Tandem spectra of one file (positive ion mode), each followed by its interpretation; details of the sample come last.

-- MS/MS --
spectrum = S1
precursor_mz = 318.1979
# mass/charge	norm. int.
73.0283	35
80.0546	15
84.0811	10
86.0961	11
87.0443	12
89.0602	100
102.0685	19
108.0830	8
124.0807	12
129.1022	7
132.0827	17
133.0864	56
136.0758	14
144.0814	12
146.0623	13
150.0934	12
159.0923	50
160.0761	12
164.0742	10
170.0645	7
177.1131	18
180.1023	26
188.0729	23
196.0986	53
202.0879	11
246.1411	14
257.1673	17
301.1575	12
Small ions: 108.0830 C7H10N+, 89.0602 C4H9O2+, 87.0443 C4H7O2+, 86.0961 C5H12N+, 84.0811 C5H10N+, 73.0283 C3H5O2+. Formula: undetermined. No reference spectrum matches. tR 189 s.

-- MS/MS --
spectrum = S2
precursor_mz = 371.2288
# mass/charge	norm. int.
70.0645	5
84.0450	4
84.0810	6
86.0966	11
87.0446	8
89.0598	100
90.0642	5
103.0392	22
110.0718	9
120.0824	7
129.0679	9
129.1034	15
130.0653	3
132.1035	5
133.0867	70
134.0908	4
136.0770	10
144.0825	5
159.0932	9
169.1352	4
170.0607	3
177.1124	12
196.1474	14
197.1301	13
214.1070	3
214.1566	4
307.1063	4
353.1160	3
Small ions: 103.0392 C4H7O3+, 89.0598 C4H9O2+, 87.0446 C4H7O2+, 86.0966 C5H12N+, 84.0810 C5H10N+, 70.0645 C4H8N+. Formula: undetermined. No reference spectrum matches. tR 156 s.

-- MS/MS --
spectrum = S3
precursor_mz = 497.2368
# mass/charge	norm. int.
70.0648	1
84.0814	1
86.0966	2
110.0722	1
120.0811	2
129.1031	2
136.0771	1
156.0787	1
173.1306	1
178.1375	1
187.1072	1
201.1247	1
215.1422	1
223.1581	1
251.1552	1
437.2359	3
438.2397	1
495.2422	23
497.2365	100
Ion formula C20H42KO11+; adduct and structure open. This ion alone may not settle the call. tR 172 s.

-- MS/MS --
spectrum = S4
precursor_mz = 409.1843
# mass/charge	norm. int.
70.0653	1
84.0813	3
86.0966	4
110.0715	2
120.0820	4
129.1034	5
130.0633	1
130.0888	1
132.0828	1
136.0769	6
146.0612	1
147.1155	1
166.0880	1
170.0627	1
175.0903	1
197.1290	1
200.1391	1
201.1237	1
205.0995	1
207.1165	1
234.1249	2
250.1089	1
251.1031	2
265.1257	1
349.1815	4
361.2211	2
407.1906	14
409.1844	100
Small ions: 130.0888 C6H12NO2+, 86.0966 C5H12N+, 84.0813 C5H10N+, 70.0653 C4H8N+. Formula: undetermined. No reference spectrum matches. tR 158 s.

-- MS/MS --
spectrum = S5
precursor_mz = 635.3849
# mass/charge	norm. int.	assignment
87.0443	9	C4H7O2+
89.0600	76	C4H9O2+ (*CCOCCO)
90.0636	4
107.0706	1
117.0921	2
131.0712	6	C6H11O3+
133.0869	100	C6H13O3+ (*CCOCCOCCO)
134.0903	8
164.0721	1
166.0874	1
175.0977	5	C8H15O4+
177.1138	37	C8H17O4+ (*CCOCCOCCOCCO)
178.1174	4
180.1033	1
182.0830	1
221.1402	6	C10H21O5+ (*CCOCCOCCOCCOCCO)
265.1661	2
309.1913	2
311.1407	1
452.2184	2
619.2781	1
635.3858	3	C28H59O15+ precursor
[M+H]+ of C28H58O15, probably HO-PEG14-OH, OCCOCCOCCOCCOCCOCCOCCOCCOCCOCCOCCOCCOCCOCCO. tR 188 s.
Possible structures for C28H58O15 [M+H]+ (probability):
  0.82 HO-PEG14-OH, OCCOCCOCCOCCOCCOCCOCCOCCOCCOCCOCCOCCOCCOCCO
  0.18 not listed

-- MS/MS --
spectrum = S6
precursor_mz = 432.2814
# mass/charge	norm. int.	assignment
87.0444	5	C4H7O2+
89.0600	97	C4H9O2+ (*CCOCCO)
90.0636	5
107.0709	1
131.0718	3
133.0870	100	C6H13O3+ (*CCOCCOCCO)
134.0907	8
135.0936	1
175.0981	2
177.1138	33	C8H17O4+ (*CCOCCOCCOCCO)
178.1174	3
195.1241	1
221.1403	5	C10H21O5+ (*CCOCCOCCOCCOCCO)
239.1504	1
265.1658	1
283.1768	2
327.2030	2
371.2301	3
415.2551	12	C18H39O10+ (loss of NH3)
416.2589	3
[M+NH4]+ of C18H38O10, probably Nonaethylene glycol, OCCOCCOCCOCCOCCOCCOCCOCCOCCO. tR 165 s.
Possible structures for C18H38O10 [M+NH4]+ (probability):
  0.88 Nonaethylene glycol, OCCOCCOCCOCCOCCOCCOCCOCCOCCO
  0.12 not listed

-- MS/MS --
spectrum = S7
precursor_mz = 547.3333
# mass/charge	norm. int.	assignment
87.0446	7	C4H7O2+
89.0601	75	C4H9O2+ (*CCOCCO)
90.0638	4
107.0709	1
117.0921	2
131.0714	4	C6H11O3+
133.0870	100	C6H13O3+ (*CCOCCOCCO)
134.0903	8
175.0985	4	C8H15O4+
177.1140	35	C8H17O4+ (*CCOCCOCCOCCO)
178.1172	3
221.1402	5	C10H21O5+ (*CCOCCOCCOCCOCCO)
265.1652	1
547.3314	2	C24H51O13+ precursor
[M+H]+ of C24H50O13, probably dodecaethylene glycol, OCCOCCOCCOCCOCCOCCOCCOCCOCCOCCOCCOCCO. tR 180 s.
Possible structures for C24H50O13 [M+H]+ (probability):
  0.83 dodecaethylene glycol, OCCOCCOCCOCCOCCOCCOCCOCCOCCOCCOCCOCCO
  0.17 not listed

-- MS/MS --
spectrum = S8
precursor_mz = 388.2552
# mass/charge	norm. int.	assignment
87.0442	4
89.0600	100	C4H9O2+ (*CCOCCO)
90.0635	4
107.0711	2
120.0815	2
131.0710	2
133.0869	86	C6H13O3+ (*CCOCCOCCO)
134.0903	5
175.0978	1
177.1136	26	C8H17O4+ (*CCOCCOCCOCCO)
178.1173	2
195.1247	1
221.1402	3
239.1505	2
283.1777	2
327.2030	3
371.2285	10	C16H35O9+ (loss of NH3)
372.2323	1
[M+NH4]+ of C16H34O9, probably Octaethylene glycol, OCCOCCOCCOCCOCCOCCOCCOCCO. tR 157 s.
Possible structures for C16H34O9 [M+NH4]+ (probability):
  0.89 Octaethylene glycol, OCCOCCOCCOCCOCCOCCOCCOCCO
  0.11 not listed

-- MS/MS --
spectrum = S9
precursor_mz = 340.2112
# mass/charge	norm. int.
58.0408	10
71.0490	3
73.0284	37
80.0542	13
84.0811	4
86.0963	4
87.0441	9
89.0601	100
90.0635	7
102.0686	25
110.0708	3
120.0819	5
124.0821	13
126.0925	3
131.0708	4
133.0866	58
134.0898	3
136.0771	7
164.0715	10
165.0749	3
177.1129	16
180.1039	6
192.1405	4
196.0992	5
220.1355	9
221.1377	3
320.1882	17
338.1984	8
Small ions: 89.0601 C4H9O2+, 87.0441 C4H7O2+, 73.0284 C3H5O2+. Formula candidates: C18H30NO5+ 0.17. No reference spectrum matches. tR 192 s.

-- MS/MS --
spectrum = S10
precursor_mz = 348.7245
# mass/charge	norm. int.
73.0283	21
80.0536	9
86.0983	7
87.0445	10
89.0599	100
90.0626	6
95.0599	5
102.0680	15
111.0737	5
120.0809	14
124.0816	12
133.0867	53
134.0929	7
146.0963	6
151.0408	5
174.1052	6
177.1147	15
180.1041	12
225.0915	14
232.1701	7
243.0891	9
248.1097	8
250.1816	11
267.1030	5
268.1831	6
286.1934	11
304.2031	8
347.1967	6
Small ions: 89.0599 C4H9O2+, 87.0445 C4H7O2+, 86.0983 C5H12N+, 73.0283 C3H5O2+. Formula: undetermined. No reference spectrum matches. tR 192 s.

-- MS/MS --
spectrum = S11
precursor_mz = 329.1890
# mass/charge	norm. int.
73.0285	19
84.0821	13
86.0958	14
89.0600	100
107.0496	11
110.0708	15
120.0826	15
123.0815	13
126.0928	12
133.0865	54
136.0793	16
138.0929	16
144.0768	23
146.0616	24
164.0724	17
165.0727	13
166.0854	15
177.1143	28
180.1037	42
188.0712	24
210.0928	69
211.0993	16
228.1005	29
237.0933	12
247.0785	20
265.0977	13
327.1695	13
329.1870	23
Small ions: 89.0600 C4H9O2+, 86.0958 C5H12N+, 84.0821 C5H10N+, 73.0285 C3H5O2+. Formula: undetermined. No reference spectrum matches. tR 190 s.

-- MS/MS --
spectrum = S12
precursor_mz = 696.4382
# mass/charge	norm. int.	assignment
87.0443	7	C4H7O2+
89.0600	57	C4H9O2+ (*CCOCCO)
90.0634	2
117.0917	2
131.0714	6	C6H11O3+
133.0870	100	C6H13O3+ (*CCOCCOCCO)
134.0904	8
135.1000	1
159.1025	1
175.0978	7	C8H15O4+
177.1137	46	C8H17O4+ (*CCOCCOCCOCCO)
178.1172	4
219.1245	2
221.1403	11	C10H21O5+ (*CCOCCOCCOCCOCCO)
222.1440	1
265.1661	6	C12H25O6+ (*CCOCCOCCOCCOCCOCCO)
309.1924	3
353.2180	3
397.2448	2
441.2714	1
591.3598	1
635.3869	2
679.4119	22	C30H63O16+ (loss of NH3)
680.4158	8
681.4172	2
696.4384	16	C30H66NO16+ precursor
[M+NH4]+ of C30H62O16, probably HO-PEG15-OH, OCCOCCOCCOCCOCCOCCOCCOCCOCCOCCOCCOCCOCCOCCOCCO. tR 192 s.
Possible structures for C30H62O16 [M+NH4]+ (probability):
  0.76 HO-PEG15-OH, OCCOCCOCCOCCOCCOCCOCCOCCOCCOCCOCCOCCOCCOCCOCCO
  0.24 not listed

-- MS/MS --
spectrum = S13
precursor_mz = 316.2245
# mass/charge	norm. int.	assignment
84.0807	8	C5H10N+
86.0967	100	C5H12N+
100.0748	6	C5H10NO+
101.0605	4
112.0769	4
117.0670	3
120.0826	7	C8H10N+ (loss of C7H20N2O4)
121.0832	3
130.0664	12	C9H8N+ (loss of C6H22N2O4)
130.0874	12	C6H12NO2+ (loss of C9H18N2O2)
132.0825	26	C9H10N+ (loss of C6H20N2O4)
132.1013	10	C6H14NO2+ (loss of C9H16N2O2)
142.0678	3
143.0780	3
144.0821	17	C10H10N+ (loss of C5H20N2O4)
146.0615	13	C9H8NO+ (loss of C6H22N2O3)
157.1356	56	C8H17N2O+ (loss of C7H13NO3)
158.1388	5
159.0932	56	C10H11N2+ (loss of C5H19NO4)
160.0794	4
160.0937	5
170.0618	9	C11H8NO+ (loss of C4H22N2O3)
185.1293	4	C9H17N2O2+ (loss of C6H13NO2)
188.0728	18
189.0777	3
212.1083	4
245.1884	6	C12H25N2O3+ (loss of C3H5NO)
301.1557	3
Best ion formula, uncertain: C15H30N3O4+. tR 171 s.

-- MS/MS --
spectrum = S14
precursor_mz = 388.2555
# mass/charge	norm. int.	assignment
70.0654	2
84.0805	2
86.0969	3
87.0443	3
89.0599	97	C4H9O2+ (*CCOCCO)
90.0631	5
107.0700	2
110.0715	2
120.0818	5
129.1029	3
130.0878	1
131.0719	2
133.0869	100	C6H13O3+ (*CCOCCOCCO)
134.0907	6
136.0762	3
157.0610	1
173.1291	1
175.0994	2
177.1135	34	C8H17O4+ (*CCOCCOCCOCCO)
178.1171	3
195.1226	2
221.1400	4
239.1495	2
273.1231	1
283.1756	3
327.2023	4
371.2284	15	C16H35O9+ (loss of NH3)
372.2318	3
[M+NH4]+ of C16H34O9, probably Octaethylene glycol, OCCOCCOCCOCCOCCOCCOCCOCCO. tR 155 s.
Possible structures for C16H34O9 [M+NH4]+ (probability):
  0.88 Octaethylene glycol, OCCOCCOCCOCCOCCOCCOCCOCCO
  0.12 not listed

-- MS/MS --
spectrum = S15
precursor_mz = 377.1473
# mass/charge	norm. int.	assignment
84.0443	10	C4H6NO+
84.0809	17	C5H10N+
86.0964	19	C5H12N+
110.0726	11	C5H8N3+
112.0880	6	C5H10N3+
116.0700	8
120.0820	36	C8H10N+
127.0887	5	C6H11N2O+
129.1034	21	C6H13N2O+
130.0684	6
130.0859	5
136.0764	11	C8H10NO+
140.0719	6	C7H10NO2+
141.1033	10	C7H13N2O+
159.0928	15	C10H11N2+
166.0903	5
169.1006	8	C13H13+
172.0880	21	C10H10N3+
186.1245	7	C8H16N3O2+ (loss of C9H5NO4)
187.1119	8	C13H15O+ (loss of C4H6N4O5)
198.0667	8	C11H8N3O+ (loss of C6H13NO5)
200.0841	7	C11H10N3O+ (loss of C6H11NO5)
215.1424	6
216.0770	15	C11H10N3O2+ (loss of C6H11NO4)
243.0897	100
244.0920	18
319.1318	7	C16H19N2O5+ (loss of CH2N2O)
377.1474	45	C17H21N4O6+ precursor
[M+H]+ of C17H20N4O6; best candidate, uncertain: Riboflavin, Cc1cc2nc3c(=O)[nH]c(=O)nc-3n(CC(O)C(O)C(O)CO)c2cc1C. tR 160 s.
Possible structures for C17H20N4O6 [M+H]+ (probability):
  0.60 Riboflavin, Cc1cc2nc3c(=O)[nH]c(=O)nc-3n(CC(O)C(O)C(O)CO)c2cc1C
  0.09 Cc1cc2nc3[nH]c(=O)n(CC(O)C(O)C(O)CO)c(=O)c3nc2cc1C
  0.08 Cc1cc2nc(-c3nnco3)c(=O)n(CC(O)C(O)C(O)CO)c2cc1C
  0.06 Cc1cccc2c1nc1c(=O)n(C)c(=O)nc-1n2CC(O)C(O)C(O)CO
  0.17 not listed

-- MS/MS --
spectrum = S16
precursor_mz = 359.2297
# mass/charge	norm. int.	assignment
70.0637	8	C4H8N+
84.0816	7	C5H10N+
86.0965	76	C5H12N+
96.0805	5	C6H10N+
98.0237	7	C4H4NO2+
110.0244	6	C5H4NO2+
110.0717	9	C5H8N3+
113.1081	9	C6H13N2+
120.0816	15	C8H10N+
129.1026	15	C6H13N2O+
130.0884	5	C6H12NO2+
132.1033	17	C6H14NO2+
136.0780	7	C8H10NO+
138.0916	17	C8H12NO+
141.1030	58	C7H13N2O+
142.1056	6
155.1197	89	C8H15N2O+
156.1225	8
166.0873	15	C9H12NO2+ (loss of C7H19N3O3)
182.1573	6	C11H20NO+ (loss of C5H11N3O4)
183.1144	42	C9H15N2O2+ (loss of C7H16N2O3)
188.0718	12	C11H10NO2+ (loss of C5H21N3O3)
200.1411	100	C9H18N3O2+ (loss of C7H13NO3)
201.1405	7	C13H17N2+ (loss of C3H14N2O5)
214.1072	8
229.1566	11	C11H21N2O3+ (loss of C5H10N2O2)
255.1738	8	C13H23N2O3+ (loss of C3H8N2O2)
325.1754	7
C16H31N4O5+; most likely C16H30N4O5 as [M+H]+. No structure assigned. Class: Polypeptides. tR 164 s.
Possible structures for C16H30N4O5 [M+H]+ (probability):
  0.30 Asn-Leu-Leu, CC(C)CC(NC(=O)C(CC(C)C)NC(=O)C(N)CC(N)=O)C(=O)O
  0.70 not listed

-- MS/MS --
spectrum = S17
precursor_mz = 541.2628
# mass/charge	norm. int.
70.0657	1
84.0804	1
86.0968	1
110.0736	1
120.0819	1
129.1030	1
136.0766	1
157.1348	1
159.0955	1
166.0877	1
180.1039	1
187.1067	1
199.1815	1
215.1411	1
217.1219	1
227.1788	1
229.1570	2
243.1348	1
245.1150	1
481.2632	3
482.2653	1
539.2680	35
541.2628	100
Best ion formula, uncertain: C22H46KO12+. This ion alone may not settle the call. tR 177 s.

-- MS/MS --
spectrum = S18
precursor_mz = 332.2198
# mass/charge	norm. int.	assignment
60.0457	1
72.0806	3
84.0804	3
86.0968	49	C5H12N+
87.0558	3
87.1000	2
101.0604	1
110.0704	2
116.0716	1
120.0828	6	C8H10N+
128.1082	12	C7H14NO+
129.1040	3
130.0667	1
132.1024	5	C6H14NO2+
149.0607	2
155.1188	1
156.1028	2
159.0932	2
171.1499	2
173.1300	100	C8H17N2O2+ (loss of C7H13NO3)
174.1335	9
180.1047	2
201.1252	3
233.1297	5	C13H17N2O2+ (loss of C2H13NO3)
234.1296	1
245.1877	3
330.2040	2
330.2302	2
Tentatively Ser-Ile-Leu, CCC(C)C(NC(=O)C(N)CO)C(=O)NC(CC(C)C)C(=O)O or a related isomer (C15H29N3O5, [M+H]+). Class: Carboxylic acids and derivatives. tR 169 s.
Possible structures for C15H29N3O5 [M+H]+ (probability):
  0.16 Ser-Ile-Ile, CCC(C)C(NC(=O)C(NC(=O)C(N)CO)C(C)CC)C(=O)O
  0.10 Ser-Ile-Leu, CCC(C)C(NC(=O)C(N)CO)C(=O)NC(CC(C)C)C(=O)O
  0.04 Ser-Leu-Leu, CC(C)CC(NC(=O)C(CC(C)C)NC(=O)C(N)CO)C(=O)O
  0.04 Ser-Leu-Ile, CCC(C)C(NC(=O)C(CC(C)C)NC(=O)C(N)CO)C(=O)O
  0.66 not listed

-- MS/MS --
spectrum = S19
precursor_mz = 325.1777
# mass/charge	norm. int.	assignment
83.0855	3
84.0814	1
120.0813	3
122.0614	2
124.0760	9	C7H10NO+
126.0924	5	C7H12NO+ (loss of C9H13NO4)
129.1034	1
136.0765	51	C8H10NO+ (loss of C8H15NO4)
137.0802	4
140.0722	1
163.0886	1
164.0723	100	C9H10NO2+ (loss of C7H15NO3)
165.0752	10
180.1032	2
181.0996	2
182.0825	15	C9H12NO3+ (loss of C7H13NO2)
183.0863	1
223.1474	1
250.1100	1
323.2006	3
Best ion formula, uncertain: C16H25N2O5+. The call may need more than this one scan. tR 174 s.

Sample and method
Organism or sample type: Homo sapiens
MS platform: maXis
Study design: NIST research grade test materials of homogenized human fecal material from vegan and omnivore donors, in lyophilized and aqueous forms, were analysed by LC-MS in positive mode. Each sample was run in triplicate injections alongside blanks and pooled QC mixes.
Preparation in this study: Fecal reference materials analysed by LC-QTOF (maXis) in positive polarity; blanks and pooled QC mix injected between sample batches.
Sample: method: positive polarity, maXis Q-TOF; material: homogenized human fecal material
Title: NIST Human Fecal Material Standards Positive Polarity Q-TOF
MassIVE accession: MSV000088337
